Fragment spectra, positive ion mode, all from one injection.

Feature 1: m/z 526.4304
526.4287;70 = C27H60NO8+ (precursor)|511.4140;14|510.4041;26|509.4055;94 = C27H57O8+ (NH3 lost)|328.1997;13|327.2000;100 = C14H31O8+ (C13H29N lost)|315.2880;14|221.1375;14|177.1107;10|133.0886;14
Ion C27H60NO8+, likely [M+NH4]+ of C27H56O8; structure open. Class: Organooxygen compounds. (p = 0.80). Eluted at 412 s.
Chance of each structure for C27H56O8 [M+NH4]+: CCCCCCCCCCCCCOCCOCCOCCOCCOCCOCCOCCO, p=22%; CC(C)CCCCCCCCCCOCCOCCOCCOCCOCCOCCOCCO, p=8%; none of these, p=70%

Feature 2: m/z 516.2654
378.1984;7|377.1955;15 = C21H29O6+ (C7H9NO2 lost)|346.7404;2|233.1193;3|228.0054;2|178.0941;9|177.0900;100 = C11H13O2+|133.0973;2|123.0403;3|105.0329;14 = C7H5O+
Ion C28H38NO8+, likely [M+NH4]+ of C28H34O8; structure open. (p = 0.89). Eluted at 407 s.

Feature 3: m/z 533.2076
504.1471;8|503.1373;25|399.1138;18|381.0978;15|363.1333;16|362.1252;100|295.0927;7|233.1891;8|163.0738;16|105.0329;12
Likely C#CCN(Cc1cc2c(=O)[nH]c(C)nc2cc1C)c1ccc(C(=O)NC(CCc2nn[nH]n2)C(=O)O)c(F)c1 (C26H25FN8O4, [M+H]+). A better scan would help confirm this. (p = 0.72). Eluted at 363 s.
Chance of each structure for C26H25FN8O4 [M+H]+: C#CCN(Cc1cc2c(=O)[nH]c(C)nc2cc1C)c1ccc(C(=O)NC(CCc2nn[nH]n2)C(=O)O)c(F)c1, p=72%; none of these, p=28%

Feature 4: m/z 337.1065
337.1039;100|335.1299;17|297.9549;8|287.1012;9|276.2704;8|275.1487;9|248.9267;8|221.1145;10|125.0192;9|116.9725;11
Ion formula probably C18H18NaO5+. Another ion of the same compound would help confirm this. Eluted at 374 s.

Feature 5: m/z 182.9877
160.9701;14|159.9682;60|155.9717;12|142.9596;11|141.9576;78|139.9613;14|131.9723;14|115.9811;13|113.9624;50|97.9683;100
Likely inorganic or metal-containing ion. (p = 0.80). Eluted at 600 s.

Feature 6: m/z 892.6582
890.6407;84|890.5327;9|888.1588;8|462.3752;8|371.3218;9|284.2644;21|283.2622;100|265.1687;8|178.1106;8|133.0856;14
Ion formula probably C48H93NO11P+. The selected precursor is its M+2 isotope peak. (p = 0.50). Eluted at 448 s.

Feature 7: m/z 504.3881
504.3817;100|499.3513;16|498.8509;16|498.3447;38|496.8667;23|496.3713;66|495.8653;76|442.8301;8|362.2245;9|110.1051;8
Ion formula C27H54NO7+; adduct and structure open. A better scan would help confirm this. Much of the strong signal is not assigned to this ion. Eluted at 471 s.

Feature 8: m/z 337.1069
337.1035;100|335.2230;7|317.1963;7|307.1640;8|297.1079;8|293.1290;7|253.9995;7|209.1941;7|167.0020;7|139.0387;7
Ion formula probably C18H18NaO5+. Another ion of the same compound would help confirm this. Eluted at 319 s.

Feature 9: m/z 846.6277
846.6158;100 = C46H89NO10P+ (precursor)|830.5923;7 = C45H85NO10P+ (CH4 lost)|829.5997;9 = C46H86O10P+ (NH3 lost)|808.0031;5|575.7919;5|442.2913;4|284.2660;17|283.2626;45 = C18H35O2+|221.1485;4|121.0653;4 = C8H9O+
Ion formula probably C46H89NO10P+. A better scan would help confirm this. (p = 0.74). Eluted at 448 s.

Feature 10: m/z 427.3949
326.3318;3|325.3287;29|324.3255;100 = C21H42NO+ (C4H9NO2 lost)
Tentatively carboxymethyl-dimethyl-[3-(octadecanoylamino)propyl]azanium, CCCCCCCCCCCCCCCCCC(=O)NCCC[N+](C)(C)CC(=O)[O-] or a related isomer (C25H50N2O3, [M+H]+). (p = 0.68). Eluted at 380 s.
Chance of each structure for C25H50N2O3 [M+H]+: carboxymethyl-dimethyl-[3-(octadecanoylamino)propyl]azanium, CCCCCCCCCCCCCCCCCC(=O)NCCC[N+](C)(C)CC(=O)[O-], p=68%; CC(C)CCCCCCCCCCCCCCC(=O)NCCC[N+](C)(C)CC(=O)[O-], p=6%; none of these, p=26%

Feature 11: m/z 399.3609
399.3645;11|307.1187;4|301.0792;5|298.2975;5|297.2968;25|296.2939;100 = C19H38NO+ (C4H9NO2 lost)|200.0315;5|199.0654;5|195.0604;4|95.0836;3
Likely pendecamaine, CCCCCCCCCCCCCCCC(=O)NCCC[N+](C)(C)CC(=O)[O-] or a close isomer (C23H46N2O3, [M+H]+). Class: Carboxylic acids and derivatives. (p = 0.80). Eluted at 346 s.
Chance of each structure for C23H46N2O3 [M+H]+: pendecamaine, CCCCCCCCCCCCCCCC(=O)NCCC[N+](C)(C)CC(=O)[O-], p=80%; none of these, p=20%

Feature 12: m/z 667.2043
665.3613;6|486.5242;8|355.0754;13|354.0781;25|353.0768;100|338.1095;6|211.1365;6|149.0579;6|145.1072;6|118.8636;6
Ion formula probably C32H36NaO14+. A better scan would help confirm this. (p = 0.78). Eluted at 322 s.

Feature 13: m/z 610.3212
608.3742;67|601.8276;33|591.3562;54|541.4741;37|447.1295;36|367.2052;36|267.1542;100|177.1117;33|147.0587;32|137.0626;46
Ion formula probably C38H44NO6+. Another ion of the same compound would help confirm this. Eluted at 169 s.

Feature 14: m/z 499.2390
435.3481;2|433.1888;2|378.1949;4|377.2469;2|377.1949;22 = C21H29O6+ (C7H6O2 lost)|178.0931;18|177.0909;100 = C11H13O2+|141.0525;3|123.0449;3|105.0331;17 = C7H5O+
Ion formula probably C28H35O8+. (p = 0.68). Eluted at 408 s.

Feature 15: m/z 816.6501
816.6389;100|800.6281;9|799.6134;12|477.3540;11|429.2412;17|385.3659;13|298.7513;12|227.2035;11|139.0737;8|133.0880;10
Ion formula probably C46H90NO10+. A better scan would help confirm this. Eluted at 506 s.

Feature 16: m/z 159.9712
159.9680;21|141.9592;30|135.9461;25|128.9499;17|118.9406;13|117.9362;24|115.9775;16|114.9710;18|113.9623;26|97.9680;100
Likely inorganic or metal-containing ion. A better scan would help confirm this. (p = 0.75). Eluted at 599 s.

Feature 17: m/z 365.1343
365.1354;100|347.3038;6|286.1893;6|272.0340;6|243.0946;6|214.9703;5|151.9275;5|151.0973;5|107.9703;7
Ion formula probably C20H22NaO5+. A better scan would help confirm this. Eluted at 549 s.

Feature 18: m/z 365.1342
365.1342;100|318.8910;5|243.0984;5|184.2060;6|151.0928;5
Ion formula probably C20H22NaO5+. A better scan would help confirm this. Eluted at 526 s.

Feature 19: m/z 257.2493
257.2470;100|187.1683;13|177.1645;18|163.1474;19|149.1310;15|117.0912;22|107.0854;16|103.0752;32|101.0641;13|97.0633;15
Ion formula probably C16H33O2+. Eluted at 172 s.

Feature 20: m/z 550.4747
535.4471;7|534.4416;35|533.4402;100 = C30H61O7+ (NH3 lost)|472.3651;9|471.3652;19|339.3249;9|284.1778;6|283.1743;22 = C12H27O7+|177.1110;13|133.0858;12
Tentatively CCCCCCCCC=CCCCCCCCCOCCOCCOCCOCCOCCOCCO or a related isomer (C30H60O7, [M+NH4]+). (p = 0.52). Eluted at 485 s.
Chance of each structure for C30H60O7 [M+NH4]+: CCCCCCCCC=CCCCCCCCCOCCOCCOCCOCCOCCOCCO, p=52%; none of these, p=48%

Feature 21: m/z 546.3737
544.4009;8|533.4395;23|489.4141;8|468.4227;6|467.4118;15|466.4078;39|450.3843;21|449.3827;100 = C25H53O6+ (H3NO3S lost)|239.1497;9|109.1019;6 = C8H13+
Tentatively CCCCCCCCCCCCCCCOCCOCCOCCOCCOCCOS(=O)(=O)O or a related isomer (C25H52O9S, [M+NH4]+). (p = 0.50). Eluted at 486 s.
Chance of each structure for C25H52O9S [M+NH4]+: CCCCCCCCCCCCCCCOCCOCCOCCOCCOCCOS(=O)(=O)O, p=50%; none of these, p=50%

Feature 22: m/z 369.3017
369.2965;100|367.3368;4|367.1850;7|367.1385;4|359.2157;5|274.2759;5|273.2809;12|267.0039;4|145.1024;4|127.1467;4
Ion formula probably C22H41O4+. A better scan would help confirm this. Eluted at 444 s.

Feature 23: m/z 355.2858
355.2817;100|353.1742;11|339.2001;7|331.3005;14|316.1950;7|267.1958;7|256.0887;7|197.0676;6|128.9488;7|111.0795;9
Ion formula probably C21H39O4+. A better scan would help confirm this. Eluted at 404 s.

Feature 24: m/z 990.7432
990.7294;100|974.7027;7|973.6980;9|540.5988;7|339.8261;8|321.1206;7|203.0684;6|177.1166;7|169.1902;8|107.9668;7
Ion formula probably C54H104NO14+. Another ion of the same compound would help confirm this. Eluted at 471 s.

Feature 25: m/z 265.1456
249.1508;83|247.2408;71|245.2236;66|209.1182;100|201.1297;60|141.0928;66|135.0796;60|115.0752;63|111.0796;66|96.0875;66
Ion formula probably C15H21O4+. A better scan would help confirm this. Eluted at 184 s.

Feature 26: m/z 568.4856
553.4558;5|552.4552;43|551.4497;100 = C30H63O8+ (NH3 lost)|357.3331;8|327.2006;20 = C14H31O8+|313.3091;13|283.1752;6 = C12H27O7+|221.1379;9|177.1102;14|133.0853;18
Tentatively CCCCCCCCCCCCCCCCOCCOCCOCCOCCOCCOCCOCCO or a related isomer (C30H62O8, [M+NH4]+). (p = 0.54). Eluted at 477 s.
Chance of each structure for C30H62O8 [M+NH4]+: CCCCCCCCCCCCCCCCOCCOCCOCCOCCOCCOCCOCCO, p=54%; CCCCCCCCC(CCCCCC)COCCOCCOCCOCCOCCOCCOCCO, p=4%; none of these, p=42%

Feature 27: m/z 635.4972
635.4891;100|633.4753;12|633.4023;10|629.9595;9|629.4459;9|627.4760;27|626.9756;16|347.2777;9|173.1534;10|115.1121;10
Ion formula probably C37H67N2O6+. Another ion of the same compound would help confirm this. Eluted at 541 s.

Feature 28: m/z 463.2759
401.8053;4|385.3177;7|384.3163;28|383.3128;100 = C21H44NaO4+ (SO3 lost)|231.1986;3|210.1151;4|185.1340;4|177.1096;3|173.1530;8 = C10H21O2+|133.0858;6 = C6H13O3+
Tentatively 2-[2-(2-pentadecoxyethoxy)ethoxy]ethyl hydrogen sulfate, CCCCCCCCCCCCCCCOCCOCCOCCOS(=O)(=O)O or a related isomer (C21H44O7S, [M+Na]+). (p = 0.52). Eluted at 472 s.
Chance of each structure for C21H44O7S [M+Na]+: 2-[2-(2-pentadecoxyethoxy)ethoxy]ethyl hydrogen sulfate, CCCCCCCCCCCCCCCOCCOCCOCCOS(=O)(=O)O, p=52%; none of these, p=48%

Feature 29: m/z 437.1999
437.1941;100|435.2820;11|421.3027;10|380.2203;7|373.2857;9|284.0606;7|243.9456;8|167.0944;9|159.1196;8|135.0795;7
Ion formula probably C22H27FN4NaO3+. Another ion of the same compound would help confirm this. Eluted at 309 s.

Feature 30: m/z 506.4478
491.4120;9|490.4148;33|489.4127;100 = C28H57O6+ (NH3 lost)|240.1553;4 = C13H22NO3+|239.1484;23 = C10H23O6+|221.1364;5|195.1250;5|178.1149;6|177.1109;13|133.0860;17
Tentatively CCCCCCCCC=CCCCCCCCCOCCOCCOCCOCCOCCO or a related isomer (C28H56O6, [M+NH4]+). (p = 0.57). Eluted at 486 s.
Chance of each structure for C28H56O6 [M+NH4]+: CCCCCCCCC=CCCCCCCCCOCCOCCOCCOCCOCCO, p=57%; none of these, p=43%

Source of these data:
Species: Homo sapiens
Mass spectrometer: maXis
Run details: material: skin swab
Study: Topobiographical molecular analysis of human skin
